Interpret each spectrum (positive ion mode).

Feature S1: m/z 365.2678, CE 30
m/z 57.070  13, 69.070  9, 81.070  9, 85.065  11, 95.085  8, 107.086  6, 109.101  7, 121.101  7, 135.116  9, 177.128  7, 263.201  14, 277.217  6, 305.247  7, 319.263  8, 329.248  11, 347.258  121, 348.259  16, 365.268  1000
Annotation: Ion formula probably C20H38NaO4+. This ion alone may not settle the call. It comes off at 4.6 min.

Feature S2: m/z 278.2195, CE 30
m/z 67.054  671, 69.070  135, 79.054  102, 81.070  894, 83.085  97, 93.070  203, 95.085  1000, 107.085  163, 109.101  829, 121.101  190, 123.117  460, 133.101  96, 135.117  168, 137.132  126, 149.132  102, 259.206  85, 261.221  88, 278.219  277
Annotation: Likely formula C18H30O3 ([M+H-H2O]+, ion C18H29O2+). What was isolated is the M+1 isotope of that ion. Estimated probability 0.71. It comes off at 4.6 min.

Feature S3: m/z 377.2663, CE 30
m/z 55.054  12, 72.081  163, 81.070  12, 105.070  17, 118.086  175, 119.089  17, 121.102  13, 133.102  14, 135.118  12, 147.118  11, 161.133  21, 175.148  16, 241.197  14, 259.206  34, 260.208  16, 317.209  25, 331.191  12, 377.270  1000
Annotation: Small ions: 161.133 C12H17+, 135.118 C10H15+, 121.102 C9H13+, 118.086 C5H12NO2+, 105.070 C8H9+, 81.070 C6H9+, 72.081 C4H10N+, 55.054 C4H7+. The spectrum may be mixed. It comes off at 4.6 min.

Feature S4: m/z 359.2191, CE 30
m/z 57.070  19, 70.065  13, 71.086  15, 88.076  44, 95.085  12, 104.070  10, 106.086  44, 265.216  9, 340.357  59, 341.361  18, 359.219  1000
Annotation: Small ions: 106.086 C4H12NO2+, 104.070 C4H10NO2+, 95.085 C7H11+, 88.076 C4H10NO+, 71.086 C5H11+, 70.065 C4H8N+, 57.070 C4H9+. Possible markers: 70.065 (proline immonium). It comes off at 4.6 min.

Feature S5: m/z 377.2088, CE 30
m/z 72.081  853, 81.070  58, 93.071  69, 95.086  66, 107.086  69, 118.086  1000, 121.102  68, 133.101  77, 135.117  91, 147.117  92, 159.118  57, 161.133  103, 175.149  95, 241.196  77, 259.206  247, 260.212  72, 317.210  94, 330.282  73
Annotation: Composition C20H34KO4+; not identified further. This ion alone may not settle the call. The spectrum may be mixed. It comes off at 4.6 min.

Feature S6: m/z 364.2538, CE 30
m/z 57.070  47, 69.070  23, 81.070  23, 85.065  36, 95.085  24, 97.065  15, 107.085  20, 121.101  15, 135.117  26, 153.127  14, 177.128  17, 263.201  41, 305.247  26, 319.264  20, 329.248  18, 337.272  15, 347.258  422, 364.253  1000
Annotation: Small ions: 135.117 C10H15+, 95.085 C7H11+, 85.065 C5H9O+, 81.070 C6H9+, 69.070 C5H9+, 57.070 C4H9+. It comes off at 4.6 min.

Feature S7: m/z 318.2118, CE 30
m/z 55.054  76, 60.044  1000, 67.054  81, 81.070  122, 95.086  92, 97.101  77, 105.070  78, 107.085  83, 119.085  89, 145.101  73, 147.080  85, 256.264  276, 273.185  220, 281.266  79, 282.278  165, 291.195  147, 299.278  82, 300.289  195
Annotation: Small ions: 107.085 C8H11+, 105.070 C8H9+, 97.101 C7H13+, 95.086 C7H11+, 81.070 C6H9+, 67.054 C5H7+, 60.044 C2H6NO+, 55.054 C4H7+. It comes off at 4.6 min.

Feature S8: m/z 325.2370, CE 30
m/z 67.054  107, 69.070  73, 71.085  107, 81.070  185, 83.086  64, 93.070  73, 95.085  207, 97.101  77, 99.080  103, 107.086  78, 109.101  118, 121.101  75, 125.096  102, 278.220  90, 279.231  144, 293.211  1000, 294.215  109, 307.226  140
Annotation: Tentatively the lipid FA 18:3;O2 methyl ester (C19H32O4, [M+H]+). Estimated probability 0.62. It comes off at 4.6 min.
Annotated peaks: 67.054 C5H7+; 69.070 C5H9+; 71.085 C5H11+; 81.070 C6H9+; 83.086 C6H11+; 93.070 C7H9+; 95.085 C7H11+; 97.101 C7H13+; 99.080 C6H11O+; 107.086 C8H11+; 109.101 C8H13+; 121.101 C9H13+; 125.096 C8H13O+; 279.231 C18H31O2+ loss of CH2O2; 293.211 C18H29O3+ loss of CH4O; 307.226 C19H31O3+ loss of H2O

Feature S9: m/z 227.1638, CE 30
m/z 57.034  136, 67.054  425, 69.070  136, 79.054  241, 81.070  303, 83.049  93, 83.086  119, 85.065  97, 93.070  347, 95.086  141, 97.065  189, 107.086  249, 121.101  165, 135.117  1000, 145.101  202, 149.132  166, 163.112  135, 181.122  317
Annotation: Tentatively the lipid FA 11:2;O ethyl ester (C13H22O3, [M+H]+). Estimated probability 0.54. It comes off at 4.6 min.
Annotated peaks: 57.034 C3H5O+ loss of C10H18O2; 67.054 C5H7+ loss of C8H16O3; 69.070 C5H9+ loss of C8H14O3; 79.054 C6H7+ loss of C7H16O3; 81.070 C6H9+ loss of C7H14O3; 83.049 C5H7O+ loss of C8H16O2; 83.086 C6H11+ loss of C7H12O3; 85.065 C5H9O+ loss of C8H14O2; 93.070 C7H9+ loss of C6H14O3; 95.086 C7H11+ loss of C6H12O3; 97.065 C6H9O+ loss of C7H14O2; 107.086 C8H11+ loss of C5H12O3; 121.101 C9H13+ loss of C4H10O3; 135.117 C10H15+ loss of C3H8O3; 145.101 C11H13+ loss of C2H10O3; 149.132 C11H17+ loss of C2H6O3; 163.112 C11H15O+ loss of C2H8O2; 181.122 C11H17O2+ loss of C2H6O

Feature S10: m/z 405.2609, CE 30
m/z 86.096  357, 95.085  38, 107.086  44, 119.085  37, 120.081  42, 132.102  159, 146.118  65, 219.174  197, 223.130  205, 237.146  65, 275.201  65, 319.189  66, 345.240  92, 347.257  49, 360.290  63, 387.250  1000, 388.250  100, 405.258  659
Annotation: Neutral losses: H2O to 387.250. Small ions: 146.118 C7H16NO2+, 132.102 C6H14NO2+, 86.096 C5H12N+. Possible markers: 86.096 (leucine or isoleucine immonium). It comes off at 4.6 min.

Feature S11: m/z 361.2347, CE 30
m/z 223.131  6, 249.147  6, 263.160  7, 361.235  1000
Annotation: Likely formula C20H34O4 ([M+Na]+, ion C20H34NaO4+). Estimated probability 0.78. It comes off at 4.6 min.
Annotated peaks: 223.131 C11H20NaO3+ loss of C9H14O; 249.147 C13H22NaO3+ loss of C7H12O; 361.235 C20H34NaO4+ precursor

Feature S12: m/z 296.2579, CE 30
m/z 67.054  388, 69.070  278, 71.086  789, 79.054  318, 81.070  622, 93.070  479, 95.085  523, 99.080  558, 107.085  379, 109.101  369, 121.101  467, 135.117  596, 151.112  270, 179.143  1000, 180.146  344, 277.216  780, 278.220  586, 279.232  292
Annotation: Likely formula C18H30O2 ([M+NH4]+, ion C18H34NO2+). Estimated probability 0.76. The spectrum may be mixed. It comes off at 4.6 min.
Annotated peaks: 67.054 C5H7+; 69.070 C5H9+; 71.086 C5H11+; 79.054 C6H7+; 81.070 C6H9+; 93.070 C7H9+; 95.085 C7H11+; 99.080 C6H11O+ loss of C12H23NO; 107.085 C8H11+ loss of C10H23NO2; 109.101 C8H13+ loss of C10H21NO2; 121.101 C9H13+ loss of C9H21NO2; 135.117 C10H15+ loss of C8H19NO2; 151.112 C10H15O+ loss of C8H19NO; 179.143 C12H19O+ loss of C6H15NO; 279.232 C18H31O2+ loss of NH3

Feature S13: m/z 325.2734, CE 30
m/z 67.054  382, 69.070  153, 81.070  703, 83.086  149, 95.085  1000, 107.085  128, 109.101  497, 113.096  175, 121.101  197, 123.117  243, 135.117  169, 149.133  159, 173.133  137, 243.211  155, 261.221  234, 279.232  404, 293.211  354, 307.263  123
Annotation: Likely formula C20H36O3 ([M+H]+, ion C20H37O3+). Class: Fatty Acyls. Estimated probability 0.91. It comes off at 4.6 min.
Annotated peaks: 67.054 C5H7+; 69.070 C5H9+; 81.070 C6H9+; 83.086 C6H11+; 95.085 C7H11+; 107.085 C8H11+; 109.101 C8H13+; 113.096 C7H13O+; 121.101 C9H13+; 123.117 C9H15+; 135.117 C10H15+ loss of C10H22O3; 149.133 C11H17+ loss of C9H20O3; 173.133 C13H17+ loss of C7H20O3; 243.211 C18H27+ loss of C2H10O3; 261.221 C18H29O+ loss of C2H8O2; 279.232 C18H31O2+ loss of C2H6O; 307.263 C20H35O2+ loss of H2O

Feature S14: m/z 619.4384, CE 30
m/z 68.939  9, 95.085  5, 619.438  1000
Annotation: Composition C31H64NaO10+; not identified further. This ion alone may not settle the call. It comes off at 4.6 min.

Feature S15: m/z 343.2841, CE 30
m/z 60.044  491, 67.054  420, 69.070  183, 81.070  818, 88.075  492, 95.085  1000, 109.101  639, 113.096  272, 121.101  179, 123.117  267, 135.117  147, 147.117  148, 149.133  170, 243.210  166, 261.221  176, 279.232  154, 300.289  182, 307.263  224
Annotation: Tentatively the lipid FA 18:1;O ester of ethylene glycol (C20H38O4, [M+H]+). Estimated probability 0.50. It comes off at 4.6 min.
Annotated peaks: 67.054 C5H7+; 69.070 C5H9+; 81.070 C6H9+; 95.085 C7H11+; 109.101 C8H13+; 113.096 C7H13O+; 121.101 C9H13+; 123.117 C9H15+; 135.117 C10H15+; 147.117 C11H15+ loss of C9H24O4; 149.133 C11H17+ loss of C9H22O4; 243.210 C18H27+ loss of C2H12O4; 261.221 C18H29O+ loss of C2H10O3; 279.232 C18H31O2+ loss of C2H8O2; 307.263 C20H35O2+ loss of 2 H2O

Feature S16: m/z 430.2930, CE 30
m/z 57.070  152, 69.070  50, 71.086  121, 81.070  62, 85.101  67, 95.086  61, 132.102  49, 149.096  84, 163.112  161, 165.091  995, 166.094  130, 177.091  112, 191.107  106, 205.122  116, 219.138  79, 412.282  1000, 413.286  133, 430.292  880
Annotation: Neutral losses: H2O to 412.282. Small ions: 163.112 C11H15O+, 149.096 C10H13O+, 95.086 C7H11+, 85.101 C6H13+, 81.070 C6H9+, 71.086 C5H11+, 57.070 C4H9+. Tentative formulas, best first: C24H41NNaO4+, score 0.24. It comes off at 4.6 min.

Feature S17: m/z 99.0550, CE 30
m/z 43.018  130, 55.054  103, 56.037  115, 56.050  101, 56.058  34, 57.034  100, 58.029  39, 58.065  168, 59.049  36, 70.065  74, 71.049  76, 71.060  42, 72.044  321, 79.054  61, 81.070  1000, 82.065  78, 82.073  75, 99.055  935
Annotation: Ion formula probably C4H7N2O+. This spectrum alone may not be enough to confirm it. It comes off at 4.6 min.

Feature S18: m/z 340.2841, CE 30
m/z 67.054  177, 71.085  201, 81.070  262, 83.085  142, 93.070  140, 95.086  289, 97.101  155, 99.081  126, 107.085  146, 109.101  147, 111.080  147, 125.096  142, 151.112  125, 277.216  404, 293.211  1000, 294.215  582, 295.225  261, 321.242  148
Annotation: Likely formula C20H34O3 ([M+NH4]+, ion C20H38NO3+). Estimated probability 0.91. It comes off at 4.6 min.
Annotated peaks: 67.054 C5H7+; 71.085 C5H11+; 81.070 C6H9+; 83.085 C6H11+; 93.070 C7H9+; 95.086 C7H11+; 97.101 C7H13+; 99.081 C6H11O+; 107.085 C8H11+; 109.101 C8H13+; 111.080 C7H11O+; 125.096 C8H13O+; 151.112 C10H15O+ loss of C10H23NO2; 277.216 C18H29O2+ loss of C2H9NO

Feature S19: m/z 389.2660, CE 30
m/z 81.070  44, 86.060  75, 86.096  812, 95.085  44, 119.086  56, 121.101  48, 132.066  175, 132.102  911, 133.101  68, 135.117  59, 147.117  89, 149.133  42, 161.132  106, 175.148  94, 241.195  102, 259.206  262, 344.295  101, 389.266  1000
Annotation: Small ions: 161.132 C12H17+, 147.117 C11H15+, 135.117 C10H15+, 133.101 C10H13+, 132.102 C6H14NO2+, 132.066 C5H10NO3+, 121.101 C9H13+, 119.086 C9H11+, 86.096 C5H12N+, 86.060 C4H8NO+. Possible markers: 86.096 (leucine or isoleucine immonium). It comes off at 4.6 min.

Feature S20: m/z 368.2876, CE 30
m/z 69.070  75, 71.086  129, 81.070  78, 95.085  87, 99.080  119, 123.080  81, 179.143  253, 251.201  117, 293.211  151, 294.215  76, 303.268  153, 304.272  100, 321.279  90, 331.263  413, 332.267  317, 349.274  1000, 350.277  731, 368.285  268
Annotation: Likely formula C22H38O4 ([M+H]+, ion C22H39O4+). What was isolated is the M+1 isotope of that ion. Estimated probability 0.86. It comes off at 4.6 min.

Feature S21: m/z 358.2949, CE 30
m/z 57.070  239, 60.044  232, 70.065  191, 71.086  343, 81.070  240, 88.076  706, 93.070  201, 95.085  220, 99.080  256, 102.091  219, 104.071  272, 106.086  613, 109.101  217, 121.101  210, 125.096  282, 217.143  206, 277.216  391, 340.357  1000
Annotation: Ion formula probably C20H40NO4+. Estimated probability 0.53. It comes off at 4.6 min.
Annotated peaks: 57.070 C4H9+; 71.086 C5H11+; 81.070 C6H9+; 93.070 C7H9+; 95.085 C7H11+; 99.080 C6H11O+; 109.101 C8H13+; 121.101 C9H13+; 125.096 C8H13O+; 217.143 C11H21O4+ loss of C9H19N; 277.216 C18H29O2+ loss of C2H11NO2

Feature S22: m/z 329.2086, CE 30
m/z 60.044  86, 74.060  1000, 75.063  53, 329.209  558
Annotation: Composition C19H30NaO3+; not identified further. This ion alone may not settle the call. Some main peaks are unassigned, so the spectrum may be mixed. It comes off at 4.6 min.

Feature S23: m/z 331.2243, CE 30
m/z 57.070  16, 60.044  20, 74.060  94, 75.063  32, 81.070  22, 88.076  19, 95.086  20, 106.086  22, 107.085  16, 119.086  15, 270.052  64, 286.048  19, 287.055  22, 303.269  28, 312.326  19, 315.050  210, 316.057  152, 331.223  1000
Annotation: Small ions: 119.086 C9H11+, 107.085 C8H11+, 106.086 C4H12NO2+, 95.086 C7H11+, 88.076 C4H10NO+, 81.070 C6H9+, 74.060 C3H8NO+, 60.044 C2H6NO+, 57.070 C4H9+. The spectrum may be mixed. It comes off at 4.7 min.

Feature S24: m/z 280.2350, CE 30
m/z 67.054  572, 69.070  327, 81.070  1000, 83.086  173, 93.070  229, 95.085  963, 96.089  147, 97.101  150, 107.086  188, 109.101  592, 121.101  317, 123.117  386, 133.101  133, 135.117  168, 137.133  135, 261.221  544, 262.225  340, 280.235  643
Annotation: Composition C18H31O2+; not identified further. Class: Fatty Acyls. What was isolated is the M+1 isotope of that ion. Estimated probability 0.98. It comes off at 4.7 min.

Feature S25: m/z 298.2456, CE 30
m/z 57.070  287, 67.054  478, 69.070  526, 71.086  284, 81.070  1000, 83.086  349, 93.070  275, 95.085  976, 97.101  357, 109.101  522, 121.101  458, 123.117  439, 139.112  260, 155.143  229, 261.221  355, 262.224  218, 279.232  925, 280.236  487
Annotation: Composition C18H33O3+; not identified further. What was isolated is the M+1 isotope of that ion. Estimated probability 0.98. The spectrum may be mixed. It comes off at 4.7 min.

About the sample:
Species: Medicago sativa (alfalfa silage)
Instrument: Thermo Orbitrap Exploris 120
Study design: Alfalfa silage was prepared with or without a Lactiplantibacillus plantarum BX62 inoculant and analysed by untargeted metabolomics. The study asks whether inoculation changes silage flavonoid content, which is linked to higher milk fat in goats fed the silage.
This injection: treatment: Lactiplantibacillus plantarum BX62 inoculation; material: alfalfa silage; method: positive mode; sample source: BX62 Silage; factor: BX62 inoculation
Study: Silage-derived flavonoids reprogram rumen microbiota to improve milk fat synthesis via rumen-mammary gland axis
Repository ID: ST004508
